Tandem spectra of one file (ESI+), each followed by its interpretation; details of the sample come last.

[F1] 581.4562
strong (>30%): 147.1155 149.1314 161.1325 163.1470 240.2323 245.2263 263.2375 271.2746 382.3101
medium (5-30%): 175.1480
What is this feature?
Ion formula probably C38H61O4+. RT = 379 s

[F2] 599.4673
strong (>30%): 321.2395 [C20H33O3+]
medium (5-30%): 157.1221 [C9H17O2+] 322.2430
weak (<5%): 145.0992 155.0880 157.1023 169.0984 221.1290 303.2293 325.2215
Annotation?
Ion formula probably C38H63O5+. This ion alone may not settle the call. RT = 380 s

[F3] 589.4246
strong (>30%): 205.1221 [C13H17O2+]
medium (5-30%): 145.0995 147.0800 [C10H11O+] 163.1117 [C11H15O+] 177.1266 [C12H17O+] 187.1121 206.1246 279.1952 [C17H27O3+] 379.3556 [C25H47O2+] 589.4265
Best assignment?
Ion formula probably C39H57O4+. RT = 385 s

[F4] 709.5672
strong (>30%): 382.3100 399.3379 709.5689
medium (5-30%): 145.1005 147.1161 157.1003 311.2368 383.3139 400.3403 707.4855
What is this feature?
Small ions: 147.1161 C11H15+. RT = 386 s

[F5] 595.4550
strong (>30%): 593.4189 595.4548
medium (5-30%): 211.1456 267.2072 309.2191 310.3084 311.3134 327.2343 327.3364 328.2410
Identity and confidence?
No annotation. RT = 387 s

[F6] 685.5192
strong (>30%): 329.2468 [C22H33O2+] 355.2621 [C24H35O2+] 357.2800 358.2819
medium (5-30%): 147.1161 [C11H15+] 159.1156 [C12H15+] 161.1318 [C12H17+] 215.1792 [C16H23+] 247.1665 356.2647
What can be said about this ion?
Ion formula probably C46H69O4+. RT = 392 s

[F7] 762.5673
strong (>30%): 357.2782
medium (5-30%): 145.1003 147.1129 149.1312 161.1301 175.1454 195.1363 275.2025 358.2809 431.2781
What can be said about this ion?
Small ions: 149.1312 C11H17+. RT = 394 s

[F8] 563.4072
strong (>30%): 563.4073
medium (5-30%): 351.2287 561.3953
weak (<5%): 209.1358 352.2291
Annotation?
Ion formula C35H56NaO4+; adduct and structure open. This ion alone may not settle the call. RT = 395 s

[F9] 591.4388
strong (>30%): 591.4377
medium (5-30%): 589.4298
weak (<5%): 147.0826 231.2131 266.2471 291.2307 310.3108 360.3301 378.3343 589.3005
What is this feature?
Ion formula C37H60NaO4+; adduct and structure open. This ion alone may not settle the call. RT = 398 s

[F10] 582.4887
strong (>30%): 145.0997 149.1309 [C11H17+] 157.1014 159.1167 [C12H15+] 171.1146 219.2098 [C16H27+] 237.2188 254.2472 [C16H32NO+] 271.1306 [C17H19O3+] 311.2360 [C22H31O+]
Identity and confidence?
Ion formula probably C38H64NO3+. RT = 404 s

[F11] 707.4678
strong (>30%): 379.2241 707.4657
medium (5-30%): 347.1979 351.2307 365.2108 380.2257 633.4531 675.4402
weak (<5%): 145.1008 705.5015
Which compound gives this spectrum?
Precursor loses CH4O to 675.4402. RT = 407 s

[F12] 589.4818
strong (>30%): 321.2409 [C20H33O3+] 589.4800 [C35H66NaO5+ (precursor)]
medium (5-30%): 240.2312 262.2166 322.2426
weak (<5%): 587.4606
Annotation?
Ion formula probably C35H66NaO5+. A better scan would help confirm this. RT = 414 s

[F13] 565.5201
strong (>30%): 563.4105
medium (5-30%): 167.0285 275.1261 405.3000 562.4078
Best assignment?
Ion formula C36H69O4+; adduct and structure open. This ion alone may not settle the call. Much of the strong signal is not assigned to this ion. RT = 420 s

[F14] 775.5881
strong (>30%): 411.3255 [C28H43O2+]
medium (5-30%): 213.1600 227.1420 [C16H19O+] 227.1789 [C17H23+] 329.2486 330.2528 337.2526 [C24H33O+] 338.2552 412.3280 429.3368
Best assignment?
Ion formula probably C50H79O6+. RT = 421 s

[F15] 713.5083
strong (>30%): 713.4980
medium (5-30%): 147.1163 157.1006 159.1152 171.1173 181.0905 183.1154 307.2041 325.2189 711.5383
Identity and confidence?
Small ions: 147.1163 C11H15+. RT = 425 s

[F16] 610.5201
strong (>30%): 282.2791 [C18H36NO+]
medium (5-30%): 149.1325 [C11H17+] 198.1864 247.2404 [C18H31+] 265.2529 283.2827
weak (<5%): 153.1245 170.1529 [C10H20NO+] 212.2023 284.2884
What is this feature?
Ion formula probably C40H68NO3+. RT = 430 s

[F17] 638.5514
strong (>30%): 310.3102 [C20H40NO+] 328.3207 [C20H42NO2+]
medium (5-30%): 311.3158 329.3243 635.4672 636.4703
weak (<5%): 156.1372 199.1462 311.2384 325.1775 [C21H25O3+]
Annotation?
A weak lead: Cer 42:7;O2, C42H71NO3, [M+H]+. RT = 433 s

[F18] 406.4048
strong (>30%): 406.4047 [C27H52NO+ (precursor)]
medium (5-30%): 156.1381 [C9H18NO+]
weak (<5%): 154.1225 [C9H16NO+] 170.1537 [C10H20NO+] 184.1682 [C11H22NO+] 198.1852 [C12H24NO+] 268.2653 282.2781 [C18H36NO+] 296.2939 [C19H38NO+] 366.3672
Which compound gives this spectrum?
Tentatively N-nonyloctadeca-9,12-dienamide, CCCCCC=CCC=CCCCCCCCC(=O)NCCCCCCCCC or a related isomer (C27H51NO, [M+H]+). Likely class: Fatty Acyls. RT = 437 s.
Structure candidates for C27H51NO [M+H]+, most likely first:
  N-nonyloctadeca-9,12-dienamide, CCCCCC=CCC=CCCCCCCCC(=O)NCCCCCCCCC 34%
  amyl amine-C22:2, CCCCCC=CCC=CCCCCCCCCCCCC(=O)NCCCCC 27%
  not listed 39%

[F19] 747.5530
strong (>30%): 747.5539 [C46H76NaO6+ (precursor)]
medium (5-30%): 351.2294 382.3090 419.3140 [C26H43O4+] 493.3267 494.3354 563.4073
weak (<5%): 400.3204 535.3790 745.6002
Annotation?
Ion formula probably C46H76NaO6+. RT = 478 s

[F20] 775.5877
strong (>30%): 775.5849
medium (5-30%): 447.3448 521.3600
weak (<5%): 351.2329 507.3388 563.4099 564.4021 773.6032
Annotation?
Ion formula probably C50H79O6+. RT = 509 s

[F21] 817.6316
strong (>30%): 817.6321 [C51H86NaO6+ (precursor)]
medium (5-30%): 605.4551 [C40H61O4+] 606.4587
weak (<5%): 397.3093 [C27H41O2+] 419.2439 489.3947 605.3772 [C36H54NaO6+] 607.4567 815.5989 815.6718
What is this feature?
Ion formula probably C51H86NaO6+. RT = 532 s

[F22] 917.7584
strong (>30%): 917.7555 [C60H101O6+ (precursor)]
medium (5-30%): 587.4991 [C38H67O4+] 588.5068 [C38H68O4+•] 635.5021 [C42H67O4+] 636.5029
Annotation?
C60H101O6+; most likely C60H100O6 as [M+H]+. No structure assigned. RT = 561 s

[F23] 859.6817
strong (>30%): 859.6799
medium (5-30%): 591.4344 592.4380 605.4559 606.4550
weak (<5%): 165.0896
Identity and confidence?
Ion formula probably C56H91O6+. RT = 608 s

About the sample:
Acquired on: maXis
Study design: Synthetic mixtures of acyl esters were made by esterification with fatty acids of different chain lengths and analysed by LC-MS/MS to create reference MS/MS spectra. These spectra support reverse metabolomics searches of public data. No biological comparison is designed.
Preparation in this study: Chemically synthesized acyl ester mixtures; LC-MS/MS on Bruker maXis HD Q-ToF, Kinetex polar C18 column, water/acetonitrile with 0.1% formic acid gradient, positive mode.
Run details: run type: standard; material: synthetic acyl ester mixture with fatty acid C22:6; method: LC-MS/MS, maXis Q-ToF, positive mode
Study: Synthetic mixtures of acyl esters
Accession: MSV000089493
